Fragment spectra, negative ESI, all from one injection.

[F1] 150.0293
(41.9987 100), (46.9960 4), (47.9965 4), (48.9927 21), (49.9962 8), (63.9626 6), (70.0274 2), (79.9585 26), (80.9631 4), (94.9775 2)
Formula candidates: C6H4N3O2- (29% of fragment height).

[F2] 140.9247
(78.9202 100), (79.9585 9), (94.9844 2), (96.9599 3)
Reads as inorganic or metal-containing ion.

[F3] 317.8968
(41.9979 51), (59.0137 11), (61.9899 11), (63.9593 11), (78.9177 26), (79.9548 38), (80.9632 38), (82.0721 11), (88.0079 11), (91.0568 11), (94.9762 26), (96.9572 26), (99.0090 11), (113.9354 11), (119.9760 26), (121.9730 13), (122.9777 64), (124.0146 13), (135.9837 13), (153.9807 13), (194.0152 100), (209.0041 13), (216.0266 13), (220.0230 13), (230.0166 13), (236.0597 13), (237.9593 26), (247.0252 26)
Not annotated.

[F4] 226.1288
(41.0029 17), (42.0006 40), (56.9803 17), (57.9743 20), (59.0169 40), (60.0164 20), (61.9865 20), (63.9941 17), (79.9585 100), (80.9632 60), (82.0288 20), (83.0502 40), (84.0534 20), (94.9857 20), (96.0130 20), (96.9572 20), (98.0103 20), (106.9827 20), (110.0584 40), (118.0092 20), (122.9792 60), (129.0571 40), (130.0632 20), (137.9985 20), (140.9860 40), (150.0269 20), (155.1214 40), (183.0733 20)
Unknown.

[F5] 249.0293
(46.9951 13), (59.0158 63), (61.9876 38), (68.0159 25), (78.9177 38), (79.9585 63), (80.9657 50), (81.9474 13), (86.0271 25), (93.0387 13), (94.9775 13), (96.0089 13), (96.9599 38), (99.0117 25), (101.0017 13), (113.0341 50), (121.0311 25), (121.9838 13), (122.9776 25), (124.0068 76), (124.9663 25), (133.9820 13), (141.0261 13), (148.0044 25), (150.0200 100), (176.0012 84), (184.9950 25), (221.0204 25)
Unassigned.

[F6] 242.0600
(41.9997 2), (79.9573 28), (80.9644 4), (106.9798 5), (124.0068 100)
Formula candidates: C9H12N3O3S- (89% of fragment height). Top candidate: [M-H]- of C9H13N3O3S. Under C9H12N3O3S-: main product ions: 124.0068 C2H6NO3S-, 80.9644 HO3S-.

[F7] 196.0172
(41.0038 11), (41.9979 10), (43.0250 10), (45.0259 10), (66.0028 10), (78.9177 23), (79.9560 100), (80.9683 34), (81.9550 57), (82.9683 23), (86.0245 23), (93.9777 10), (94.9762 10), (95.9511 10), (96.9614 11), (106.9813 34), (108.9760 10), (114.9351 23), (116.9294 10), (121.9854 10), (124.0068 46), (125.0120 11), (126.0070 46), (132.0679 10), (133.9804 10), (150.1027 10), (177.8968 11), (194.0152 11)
Unassigned.

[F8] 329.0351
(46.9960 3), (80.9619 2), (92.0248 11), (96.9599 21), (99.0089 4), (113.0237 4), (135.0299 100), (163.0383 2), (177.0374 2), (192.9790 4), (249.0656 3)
Formula candidates: C14H9N4O4S- (81% of fragment height); C13H14ClN2O4S- (86% of fragment height).

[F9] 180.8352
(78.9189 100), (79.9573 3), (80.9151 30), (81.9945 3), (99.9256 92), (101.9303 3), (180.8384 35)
Reads as inorganic or metal-containing ion.

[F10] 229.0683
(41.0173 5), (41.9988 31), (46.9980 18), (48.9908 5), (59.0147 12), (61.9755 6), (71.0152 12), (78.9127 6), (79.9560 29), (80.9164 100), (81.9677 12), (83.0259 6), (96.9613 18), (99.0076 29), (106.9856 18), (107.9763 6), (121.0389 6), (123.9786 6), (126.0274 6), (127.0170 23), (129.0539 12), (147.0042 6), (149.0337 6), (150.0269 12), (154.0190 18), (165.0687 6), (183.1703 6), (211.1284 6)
Not annotated.

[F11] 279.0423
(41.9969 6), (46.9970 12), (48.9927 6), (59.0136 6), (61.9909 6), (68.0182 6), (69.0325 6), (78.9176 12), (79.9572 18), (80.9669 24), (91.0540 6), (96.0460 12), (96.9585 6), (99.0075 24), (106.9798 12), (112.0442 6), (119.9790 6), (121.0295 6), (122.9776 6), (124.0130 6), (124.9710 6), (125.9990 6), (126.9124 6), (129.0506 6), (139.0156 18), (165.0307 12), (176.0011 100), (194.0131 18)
Formula candidates: C12H11N2O4S- (80% of fragment height).

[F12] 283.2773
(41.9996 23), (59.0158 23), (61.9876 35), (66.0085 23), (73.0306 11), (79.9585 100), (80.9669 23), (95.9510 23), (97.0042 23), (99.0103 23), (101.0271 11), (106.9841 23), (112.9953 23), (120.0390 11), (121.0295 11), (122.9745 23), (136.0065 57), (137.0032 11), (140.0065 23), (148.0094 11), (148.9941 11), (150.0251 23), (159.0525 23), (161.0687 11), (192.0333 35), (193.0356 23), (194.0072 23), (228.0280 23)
No annotation.

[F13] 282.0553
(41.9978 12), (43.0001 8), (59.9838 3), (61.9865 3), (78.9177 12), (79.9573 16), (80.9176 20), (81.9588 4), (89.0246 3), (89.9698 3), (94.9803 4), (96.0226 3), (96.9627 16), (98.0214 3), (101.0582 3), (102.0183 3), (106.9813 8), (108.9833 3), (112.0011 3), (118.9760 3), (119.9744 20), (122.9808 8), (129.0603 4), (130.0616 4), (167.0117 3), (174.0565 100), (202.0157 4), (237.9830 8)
Formula candidates: C11H12N3O4S- (56% of fragment height).

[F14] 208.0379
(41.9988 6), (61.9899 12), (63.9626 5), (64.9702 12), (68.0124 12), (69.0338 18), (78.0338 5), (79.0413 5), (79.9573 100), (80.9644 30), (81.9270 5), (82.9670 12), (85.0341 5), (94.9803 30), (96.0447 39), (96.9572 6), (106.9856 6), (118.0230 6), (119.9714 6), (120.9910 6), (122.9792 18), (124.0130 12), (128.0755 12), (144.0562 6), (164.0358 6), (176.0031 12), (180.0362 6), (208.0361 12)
Not annotated.

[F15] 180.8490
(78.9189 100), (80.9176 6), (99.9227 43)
Reads as inorganic or metal-containing ion.

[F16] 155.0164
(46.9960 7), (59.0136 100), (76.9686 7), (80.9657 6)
Formula candidates: C7H7O2S- (65% of fragment height). Top candidate: [M-H]- of C7H8O2S. Under C7H7O2S-: fragment formulas: 59.0136 C2H3O2-, 46.9960 CH3S-.

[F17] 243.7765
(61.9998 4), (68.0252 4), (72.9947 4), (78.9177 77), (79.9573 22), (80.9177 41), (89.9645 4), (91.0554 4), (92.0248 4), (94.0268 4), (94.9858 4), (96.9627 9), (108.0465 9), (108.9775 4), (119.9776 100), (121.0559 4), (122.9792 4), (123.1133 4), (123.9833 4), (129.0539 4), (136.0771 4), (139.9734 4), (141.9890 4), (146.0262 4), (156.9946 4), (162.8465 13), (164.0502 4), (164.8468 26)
Reads as inorganic or metal-containing ion.

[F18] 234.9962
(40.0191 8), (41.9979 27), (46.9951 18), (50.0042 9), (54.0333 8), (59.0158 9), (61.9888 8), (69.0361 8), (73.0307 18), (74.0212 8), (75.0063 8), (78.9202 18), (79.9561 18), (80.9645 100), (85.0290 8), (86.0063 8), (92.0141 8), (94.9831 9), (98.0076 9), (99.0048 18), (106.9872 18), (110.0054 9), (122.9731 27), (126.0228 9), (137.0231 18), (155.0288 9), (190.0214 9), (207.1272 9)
Formula candidates: C5H7N4O3S2- (59% of fragment height).

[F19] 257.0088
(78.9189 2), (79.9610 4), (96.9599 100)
Reads as inorganic or metal-containing ion.

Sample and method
Organism or sample type: Haliotis discus hannai
Acquired on: ABI Sciex 5600 TripleTOF
Preparation in this study: Hepatopancreas of three pooled abalones ground in liquid nitrogen, extracted with methanol:acetonitrile:water 2:2:1, dried and reconstituted; HILIC UHPLC (BEH Amide) on TripleTOF 6600, positive and negative mode.
Method: negative ion mode, HILIC
Treatment: 31 °C acute heat for 3 hours
Acclimation: 30 °C for 62 days
Material: hepatopancreas
Sample: heat exposure: group H exposure to 31°C for 3hours
Dataset: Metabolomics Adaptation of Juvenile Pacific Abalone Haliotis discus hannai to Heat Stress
